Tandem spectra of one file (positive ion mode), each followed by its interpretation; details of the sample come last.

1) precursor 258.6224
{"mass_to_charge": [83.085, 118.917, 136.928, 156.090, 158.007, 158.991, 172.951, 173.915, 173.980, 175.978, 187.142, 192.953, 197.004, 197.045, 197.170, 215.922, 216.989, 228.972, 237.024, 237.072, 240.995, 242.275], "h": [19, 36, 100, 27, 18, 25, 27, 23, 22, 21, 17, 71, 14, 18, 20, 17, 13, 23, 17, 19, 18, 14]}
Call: Likely inorganic or metal-containing ion. This scan alone may not settle the call. (p = 0.62). tR 8.0 min.

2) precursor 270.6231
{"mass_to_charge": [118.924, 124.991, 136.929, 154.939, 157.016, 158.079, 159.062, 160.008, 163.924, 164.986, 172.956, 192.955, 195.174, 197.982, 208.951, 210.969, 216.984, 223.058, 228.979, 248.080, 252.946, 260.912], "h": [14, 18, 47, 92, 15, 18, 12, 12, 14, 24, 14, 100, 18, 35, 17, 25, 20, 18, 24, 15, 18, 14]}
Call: Likely inorganic or metal-containing ion. (p = 0.65). tR 8.1 min.

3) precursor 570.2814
{"mass_to_charge": [124.999, 184.072, 185.076, 385.273, 386.276, 568.339, 570.284], "h": [7, 100, 6, 47, 12, 42, 5], "ann": ["C2H6O4P+", "C5H15NO4P+", "", "C25H37O3+", "", "", "C28H45NO9P+ (precursor)"]}
Call: Likely formula C28H44NO9P ([M+H]+, ion C28H45NO9P+). Class: Glycerophospholipids. (p = 0.86). tR 8.1 min.

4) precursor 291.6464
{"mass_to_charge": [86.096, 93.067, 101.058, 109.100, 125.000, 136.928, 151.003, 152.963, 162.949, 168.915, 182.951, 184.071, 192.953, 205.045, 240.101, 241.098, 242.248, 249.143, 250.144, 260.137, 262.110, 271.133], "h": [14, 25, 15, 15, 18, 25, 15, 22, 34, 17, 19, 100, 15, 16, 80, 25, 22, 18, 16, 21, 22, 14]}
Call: Low-mass fragments fit 86.096 C5H12N+. tR 8.1 min.

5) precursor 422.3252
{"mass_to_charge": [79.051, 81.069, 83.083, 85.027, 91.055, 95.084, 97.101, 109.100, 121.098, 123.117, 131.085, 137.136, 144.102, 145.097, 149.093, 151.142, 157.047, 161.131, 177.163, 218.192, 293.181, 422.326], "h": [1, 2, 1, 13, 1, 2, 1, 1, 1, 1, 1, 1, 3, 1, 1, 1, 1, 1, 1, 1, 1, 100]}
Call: Ion formula C25H44NO4+; adduct and structure open. This scan alone may not settle the call. tR 8.1 min.

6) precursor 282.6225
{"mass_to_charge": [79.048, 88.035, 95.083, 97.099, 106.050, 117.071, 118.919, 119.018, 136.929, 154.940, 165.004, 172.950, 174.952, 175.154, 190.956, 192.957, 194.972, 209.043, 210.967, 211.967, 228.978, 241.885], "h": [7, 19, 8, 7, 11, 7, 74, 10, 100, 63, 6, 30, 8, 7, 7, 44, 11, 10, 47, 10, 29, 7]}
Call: Likely inorganic or metal-containing ion. (p = 0.80). tR 8.2 min.

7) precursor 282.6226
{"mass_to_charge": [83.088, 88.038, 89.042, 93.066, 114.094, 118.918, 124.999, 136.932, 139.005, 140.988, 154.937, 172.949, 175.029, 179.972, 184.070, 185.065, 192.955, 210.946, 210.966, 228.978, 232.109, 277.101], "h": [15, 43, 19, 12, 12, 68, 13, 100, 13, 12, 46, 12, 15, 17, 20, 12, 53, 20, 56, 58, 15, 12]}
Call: Likely inorganic or metal-containing ion. This scan alone may not settle the call. (p = 0.78). tR 8.2 min.

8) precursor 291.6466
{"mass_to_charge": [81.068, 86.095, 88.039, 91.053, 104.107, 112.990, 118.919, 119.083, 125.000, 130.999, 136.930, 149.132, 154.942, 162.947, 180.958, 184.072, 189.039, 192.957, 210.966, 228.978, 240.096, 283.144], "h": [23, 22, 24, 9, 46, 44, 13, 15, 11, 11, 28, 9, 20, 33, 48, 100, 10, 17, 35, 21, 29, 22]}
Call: Low-mass fragments fit 91.053 C7H7+, 88.039 C3H6NO2+. tR 8.2 min.

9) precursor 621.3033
{"mass_to_charge": [98.983, 121.101, 129.054, 133.100, 155.008, 173.021, 189.163, 203.178, 261.035, 269.227, 287.235, 288.238, 317.061, 335.072, 361.272, 362.275, 441.239, 603.291, 604.300], "h": [3, 4, 3, 5, 7, 4, 3, 6, 4, 13, 16, 4, 8, 10, 100, 22, 6, 13, 5], "ann": ["", "", "", "C10H13+", "", "", "", "C15H23+", "", "", "C20H31O+", "", "C9H18O10P+", "", "C23H37O3+", "", "C23H38O6P+", "C29H48O11P+ (H2O lost)", ""]}
Call: Probably LPI 20:4, C29H49O12P, as [M+H]+. (p = 0.88). tR 8.2 min.

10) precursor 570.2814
{"mass_to_charge": [88.039, 98.982, 104.105, 106.049, 124.998, 155.010, 173.019, 184.072, 260.051, 293.224, 311.235, 385.271, 386.274, 387.288, 388.292, 398.268, 465.241, 552.269, 553.273, 568.263, 568.338, 570.282], "h": [17, 8, 16, 30, 5, 7, 12, 57, 5, 5, 13, 74, 16, 26, 6, 6, 6, 21, 6, 8, 100, 88], "ann": ["C3H6NO2+", "", "", "C3H8NO3+", "", "C3H8O5P+", "C3H10O6P+", "C5H15NO4P+", "C6H15NO8P+", "C22H29+", "C22H31O+", "", "", "C25H39O3+", "", "C25H36NO3+", "", "C28H43NO8P+ (H2O lost)", "", "", "", "C28H45NO9P+ (precursor)"]}
Call: Ion formula C28H45NO9P+; adduct and structure open. Class: Glycerophospholipids. (p = 0.96). tR 8.3 min.

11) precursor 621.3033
{"mass_to_charge": [105.068, 119.083, 129.053, 131.084, 135.115, 155.010, 203.177, 261.035, 269.224, 270.229, 287.234, 317.062, 335.073, 361.272, 362.275, 441.235, 603.292, 604.304, 621.297], "h": [3, 4, 3, 4, 3, 11, 8, 4, 13, 5, 17, 10, 12, 100, 23, 5, 18, 5, 3], "ann": ["", "", "", "C10H11+", "", "C3H8O5P+", "C15H23+", "C6H14O9P+", "C20H29+", "", "C20H31O+", "", "", "C23H37O3+", "", "C23H38O6P+", "C29H48O11P+ (H2O lost)", "", "C29H50O12P+ (precursor)"]}
Call: Probably LPI 20:4, C29H49O12P, as [M+H]+. (p = 0.88). tR 8.3 min.

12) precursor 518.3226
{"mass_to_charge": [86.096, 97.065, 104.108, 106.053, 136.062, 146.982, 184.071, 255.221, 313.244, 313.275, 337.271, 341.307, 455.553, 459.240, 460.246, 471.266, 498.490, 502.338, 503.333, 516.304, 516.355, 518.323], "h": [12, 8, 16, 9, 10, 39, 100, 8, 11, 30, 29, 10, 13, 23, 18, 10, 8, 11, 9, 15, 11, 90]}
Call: Low-mass fragments fit 97.065 C6H9O+, 86.096 C5H12N+. tR 8.3 min.

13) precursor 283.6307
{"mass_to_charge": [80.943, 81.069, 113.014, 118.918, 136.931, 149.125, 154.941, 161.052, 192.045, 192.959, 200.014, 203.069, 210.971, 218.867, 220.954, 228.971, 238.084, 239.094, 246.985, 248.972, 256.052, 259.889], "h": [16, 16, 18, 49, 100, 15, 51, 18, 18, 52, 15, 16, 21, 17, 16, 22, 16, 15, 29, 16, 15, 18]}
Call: Likely inorganic or metal-containing ion. (p = 0.65). tR 8.4 min.

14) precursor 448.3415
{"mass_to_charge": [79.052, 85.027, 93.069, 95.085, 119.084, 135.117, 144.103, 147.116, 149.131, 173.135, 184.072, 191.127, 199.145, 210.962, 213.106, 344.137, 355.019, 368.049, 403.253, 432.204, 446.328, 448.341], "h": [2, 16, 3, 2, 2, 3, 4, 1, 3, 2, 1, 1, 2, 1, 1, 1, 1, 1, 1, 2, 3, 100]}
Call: Best ion formula, uncertain: C27H46NO4+. tR 8.4 min.

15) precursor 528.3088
{"mass_to_charge": [86.094, 98.982, 117.069, 121.100, 131.089, 145.099, 157.104, 163.111, 184.071, 313.254, 356.293, 369.211, 387.288, 388.296, 431.186, 450.213, 492.252, 493.245, 500.773, 510.299, 526.295, 528.308], "h": [2, 3, 2, 2, 2, 3, 4, 2, 6, 6, 5, 3, 37, 16, 3, 2, 2, 2, 5, 18, 10, 100], "ann": ["", "", "C9H9+", "C9H13+", "", "", "", "C11H15O+", "C5H15NO4P+", "", "C24H38NO+", "", "C25H39O3+", "C21H43NO3P+", "", "", "", "", "", "", "", "C27H47NO7P+ (precursor)"]}
Call: Best ion formula, uncertain: C27H47NO7P+. Class: Glycerophospholipids. (p = 0.80). tR 8.4 min.

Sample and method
Organism: Mus musculus
MS platform: maXis
Dataset: CalTech murine model autism study
